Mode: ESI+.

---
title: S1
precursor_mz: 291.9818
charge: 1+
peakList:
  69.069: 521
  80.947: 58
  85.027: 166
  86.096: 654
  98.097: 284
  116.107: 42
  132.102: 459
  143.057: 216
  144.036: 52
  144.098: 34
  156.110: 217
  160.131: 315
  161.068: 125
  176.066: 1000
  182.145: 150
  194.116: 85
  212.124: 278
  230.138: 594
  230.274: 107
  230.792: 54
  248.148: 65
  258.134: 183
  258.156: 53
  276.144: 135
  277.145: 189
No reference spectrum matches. No formula scored well. Small ions: 86.096 C5H12N+, 85.027 C4H5O2+, 69.069 C5H9+. Elutes at 127 s.

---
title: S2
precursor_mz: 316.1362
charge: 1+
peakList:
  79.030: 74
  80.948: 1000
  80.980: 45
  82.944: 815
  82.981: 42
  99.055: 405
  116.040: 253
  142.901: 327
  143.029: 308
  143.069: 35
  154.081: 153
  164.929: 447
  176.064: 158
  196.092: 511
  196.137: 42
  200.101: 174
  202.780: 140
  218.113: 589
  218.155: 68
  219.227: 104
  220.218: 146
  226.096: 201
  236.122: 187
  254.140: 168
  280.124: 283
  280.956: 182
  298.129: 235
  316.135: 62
Composition C12H23NNaO7+; not identified further. This ion alone may not settle the call. Some main peaks are unassigned, so the spectrum may be mixed. Elutes at 127 s.

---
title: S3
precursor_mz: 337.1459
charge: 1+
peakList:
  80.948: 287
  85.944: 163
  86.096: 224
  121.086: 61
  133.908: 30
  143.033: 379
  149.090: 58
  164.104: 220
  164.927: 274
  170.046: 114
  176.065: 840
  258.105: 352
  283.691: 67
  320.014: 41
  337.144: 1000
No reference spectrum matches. No formula scored well. Small ions: 121.086 C5H13O3+, 86.096 C5H12N+. Elutes at 127 s.

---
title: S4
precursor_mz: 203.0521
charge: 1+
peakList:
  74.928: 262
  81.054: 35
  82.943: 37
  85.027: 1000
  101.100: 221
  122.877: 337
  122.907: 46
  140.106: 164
Best ion formula, uncertain: C6H12NaO6+. This scan alone may not settle the call. Elutes at 140 s.
Peak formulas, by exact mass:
85.027 C4H5O2+

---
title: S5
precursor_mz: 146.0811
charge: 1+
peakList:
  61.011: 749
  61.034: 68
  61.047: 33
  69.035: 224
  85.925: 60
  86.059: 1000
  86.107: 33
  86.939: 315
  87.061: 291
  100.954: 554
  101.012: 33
Ion C6H12NO3+, likely [M+H]+ of C6H11NO3; structure open. Some main peaks are unassigned, so the spectrum may be mixed. Elutes at 141 s.

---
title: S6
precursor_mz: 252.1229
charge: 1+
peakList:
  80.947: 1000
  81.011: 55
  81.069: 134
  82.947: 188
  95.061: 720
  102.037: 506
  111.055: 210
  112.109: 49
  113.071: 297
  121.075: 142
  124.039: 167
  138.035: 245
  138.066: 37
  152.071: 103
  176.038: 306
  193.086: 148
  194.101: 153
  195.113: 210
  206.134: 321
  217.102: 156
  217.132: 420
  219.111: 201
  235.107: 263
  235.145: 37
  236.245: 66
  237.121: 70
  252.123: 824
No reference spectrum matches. No formula scored well. Small ions: 152.071 C8H10NO2+, 124.039 C6H6NO2+, 113.071 C5H9N2O+, 95.061 C5H7N2+. Elutes at 141 s.

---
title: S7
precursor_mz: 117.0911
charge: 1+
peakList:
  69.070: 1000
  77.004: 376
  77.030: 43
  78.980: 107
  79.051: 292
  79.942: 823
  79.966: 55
Ion C6H13O2+, likely [M+H]+ of C6H12O2; structure open. Some main peaks are unassigned, so the spectrum may be mixed. Elutes at 146 s.

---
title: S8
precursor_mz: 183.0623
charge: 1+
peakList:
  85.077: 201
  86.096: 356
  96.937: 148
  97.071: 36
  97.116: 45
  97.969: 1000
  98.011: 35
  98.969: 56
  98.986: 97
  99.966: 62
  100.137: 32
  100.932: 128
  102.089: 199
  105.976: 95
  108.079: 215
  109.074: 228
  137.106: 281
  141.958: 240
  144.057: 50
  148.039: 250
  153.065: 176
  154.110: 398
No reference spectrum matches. No formula scored well. Elutes at 146 s.

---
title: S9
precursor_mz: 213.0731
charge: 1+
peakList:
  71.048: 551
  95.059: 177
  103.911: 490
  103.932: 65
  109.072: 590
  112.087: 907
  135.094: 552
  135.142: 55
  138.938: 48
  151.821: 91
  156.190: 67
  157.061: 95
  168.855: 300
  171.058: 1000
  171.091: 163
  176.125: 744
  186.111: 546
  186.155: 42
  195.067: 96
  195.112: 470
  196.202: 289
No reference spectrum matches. No formula scored well. Elutes at 152 s.

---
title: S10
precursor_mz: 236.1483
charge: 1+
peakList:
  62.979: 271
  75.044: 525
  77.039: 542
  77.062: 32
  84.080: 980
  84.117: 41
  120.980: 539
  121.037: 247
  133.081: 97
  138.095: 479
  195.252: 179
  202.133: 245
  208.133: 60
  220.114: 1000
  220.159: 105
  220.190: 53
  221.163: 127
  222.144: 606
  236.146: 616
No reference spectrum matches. No formula scored well. Small ions: 84.080 C5H10N+, 77.039 C6H5+, 75.044 C3H7O2+. Elutes at 155 s.

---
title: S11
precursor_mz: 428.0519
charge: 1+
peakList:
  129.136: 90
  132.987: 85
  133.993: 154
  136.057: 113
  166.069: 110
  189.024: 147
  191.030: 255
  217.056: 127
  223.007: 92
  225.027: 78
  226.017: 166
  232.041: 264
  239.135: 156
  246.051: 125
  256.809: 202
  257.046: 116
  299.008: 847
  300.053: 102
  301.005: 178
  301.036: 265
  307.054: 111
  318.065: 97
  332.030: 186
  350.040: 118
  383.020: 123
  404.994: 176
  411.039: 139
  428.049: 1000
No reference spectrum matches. Ranked ion formulas (unconfirmed): C12H19N3O10PS+ 0.16. Precursor loses C5H7NO3 to 299.008. Elutes at 162 s.

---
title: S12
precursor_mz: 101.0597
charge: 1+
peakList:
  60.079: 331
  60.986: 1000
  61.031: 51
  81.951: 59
Ion C5H9O2+, likely [M+H]+ of C5H8O2; structure open. Some main peaks are unassigned, so the spectrum may be mixed. Elutes at 162 s.

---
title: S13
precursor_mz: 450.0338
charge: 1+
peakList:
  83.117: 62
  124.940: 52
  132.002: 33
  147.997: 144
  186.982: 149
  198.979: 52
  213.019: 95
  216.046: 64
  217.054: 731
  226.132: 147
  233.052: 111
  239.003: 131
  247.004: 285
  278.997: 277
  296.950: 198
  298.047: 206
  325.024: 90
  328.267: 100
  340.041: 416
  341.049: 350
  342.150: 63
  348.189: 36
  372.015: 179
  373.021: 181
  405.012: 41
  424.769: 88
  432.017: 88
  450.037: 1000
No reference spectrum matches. Ranked ion formulas (unconfirmed): C12H18N3NaO10PS+ 0.15. Elutes at 163 s.

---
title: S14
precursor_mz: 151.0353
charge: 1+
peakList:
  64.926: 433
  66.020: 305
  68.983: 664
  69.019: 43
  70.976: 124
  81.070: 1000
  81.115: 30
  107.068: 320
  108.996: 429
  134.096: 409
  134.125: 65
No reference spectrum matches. No formula scored well. Elutes at 165 s.

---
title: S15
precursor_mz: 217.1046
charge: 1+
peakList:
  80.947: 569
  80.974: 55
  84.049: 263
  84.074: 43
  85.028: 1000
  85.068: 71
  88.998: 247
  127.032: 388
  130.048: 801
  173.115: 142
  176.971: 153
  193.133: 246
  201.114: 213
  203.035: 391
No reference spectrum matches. No formula scored well. Precursor loses CO2 to 173.115. Small ions: 85.028 C4H5O2+. Elutes at 170 s.

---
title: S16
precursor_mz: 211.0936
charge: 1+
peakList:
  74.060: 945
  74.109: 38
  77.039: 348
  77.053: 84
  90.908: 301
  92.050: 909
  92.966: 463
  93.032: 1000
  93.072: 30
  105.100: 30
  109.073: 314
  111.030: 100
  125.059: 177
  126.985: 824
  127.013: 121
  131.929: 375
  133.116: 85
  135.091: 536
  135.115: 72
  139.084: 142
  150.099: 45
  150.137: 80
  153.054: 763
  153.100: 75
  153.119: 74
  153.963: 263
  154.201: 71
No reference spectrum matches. No formula scored well. Small ions: 135.091 C8H11N2+, 74.060 C3H8NO+. Elutes at 171 s.

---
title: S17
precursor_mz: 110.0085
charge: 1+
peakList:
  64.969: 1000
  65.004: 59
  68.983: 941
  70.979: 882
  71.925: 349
Reads as inorganic or metal-containing ion. Elutes at 176 s.

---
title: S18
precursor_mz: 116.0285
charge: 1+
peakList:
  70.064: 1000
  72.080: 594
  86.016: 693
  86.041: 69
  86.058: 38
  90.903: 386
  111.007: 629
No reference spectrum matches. No formula scored well. Elutes at 176 s.

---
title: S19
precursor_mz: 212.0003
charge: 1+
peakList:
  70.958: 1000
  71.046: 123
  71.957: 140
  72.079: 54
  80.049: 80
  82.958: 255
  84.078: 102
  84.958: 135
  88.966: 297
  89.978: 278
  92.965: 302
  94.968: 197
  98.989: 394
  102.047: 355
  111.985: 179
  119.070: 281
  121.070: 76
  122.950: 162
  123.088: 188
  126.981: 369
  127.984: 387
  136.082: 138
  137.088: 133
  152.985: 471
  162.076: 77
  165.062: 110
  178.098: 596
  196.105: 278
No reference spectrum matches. No formula scored well. Precursor loses C5H7NO3 to 82.958. Elutes at 179 s.

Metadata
Sample origin: Homo sapiens
Acquired on: 6540 Q-TOF LC/MS
Study design: Human MAIT cells from healthy donors were stimulated for 16 h with cytokines (IL-12/IL-18), anti-CD3/CD28 antibodies or both, and compared with unstimulated cells. The study asks how TCR-dependent and TCR-independent stimulation change the intracellular metabolome.
Treatment: unstimulated control
Time: 16 h
Material: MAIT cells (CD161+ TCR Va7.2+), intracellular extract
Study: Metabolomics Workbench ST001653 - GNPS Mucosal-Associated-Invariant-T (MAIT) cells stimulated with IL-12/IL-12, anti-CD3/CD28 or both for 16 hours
